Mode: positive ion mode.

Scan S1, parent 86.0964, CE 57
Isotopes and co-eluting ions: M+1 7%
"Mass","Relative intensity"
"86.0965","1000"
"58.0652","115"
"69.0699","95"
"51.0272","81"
Ion C5H12N+, likely [M+H]+ of C5H11N; structure open. RT = 9.8 min.
Candidates for C5H11N [M+H]+, with the chance of each: 2-ethyl-3-methylaziridine, CCC1NC1C 0.15; Piperidine, C1CCNCC1 0.10; pent-2-en-2-amine, CCC=C(C)N 0.04; not listed 0.71
Peak formulas, by exact mass: 86.0965 = precursor; 69.0699 = C5H9+ loss of NH3; 58.0652 = C3H8N+ loss of C2H4

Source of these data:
Instrument: Thermo Q Exactive HF hybrid Orbitrap
Run type: blank
Study: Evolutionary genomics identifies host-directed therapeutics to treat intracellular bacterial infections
